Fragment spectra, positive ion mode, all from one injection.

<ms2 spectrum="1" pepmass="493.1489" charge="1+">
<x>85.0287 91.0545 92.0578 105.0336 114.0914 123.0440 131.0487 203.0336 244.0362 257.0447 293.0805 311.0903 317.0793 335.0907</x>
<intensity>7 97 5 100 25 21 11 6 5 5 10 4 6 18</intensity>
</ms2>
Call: Low-mass fragments fit 123.0440 C7H7O2+, 114.0914 C6H12NO+, 91.0545 C7H7+, 85.0287 C4H5O2+. tR 165 s.

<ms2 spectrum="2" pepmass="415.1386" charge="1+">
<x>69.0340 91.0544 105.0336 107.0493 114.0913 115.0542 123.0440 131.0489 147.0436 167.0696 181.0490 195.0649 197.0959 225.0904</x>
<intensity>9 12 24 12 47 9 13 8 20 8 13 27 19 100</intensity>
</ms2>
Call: Low-mass fragments fit 131.0489 C9H7O+, 123.0440 C7H7O2+, 115.0542 C9H7+, 114.0913 C6H12NO+, 107.0493 C7H7O+, 91.0544 C7H7+, 69.0340 C4H5O+. tR 165 s.

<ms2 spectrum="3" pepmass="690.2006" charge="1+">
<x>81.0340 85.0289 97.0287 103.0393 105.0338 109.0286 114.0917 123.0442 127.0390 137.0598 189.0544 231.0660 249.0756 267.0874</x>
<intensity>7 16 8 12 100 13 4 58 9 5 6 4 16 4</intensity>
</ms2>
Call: Low-mass fragments fit 127.0390 C6H7O3+, 123.0442 C7H7O2+, 109.0286 C6H5O2+, 103.0393 C4H7O3+, 97.0287 C5H5O2+, 85.0289 C4H5O2+, 81.0340 C5H5O+. tR 167 s.

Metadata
Organism: Euphorbiaceae
Mass spectrometer: Q-Exactive Plus
Study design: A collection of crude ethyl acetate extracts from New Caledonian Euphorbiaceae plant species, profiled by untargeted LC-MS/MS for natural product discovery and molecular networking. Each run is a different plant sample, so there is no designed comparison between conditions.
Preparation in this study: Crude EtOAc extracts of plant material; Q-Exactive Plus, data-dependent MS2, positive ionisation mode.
Method: Q-Exactive Plus, ddMS2, positive mode
Material: plant crude extract
Extract: ethyl acetate
Setting: New Caledonia
Title: New Caledonian Euphorbiaceae part1
Tags: euphorbiaceae, new-caledonia
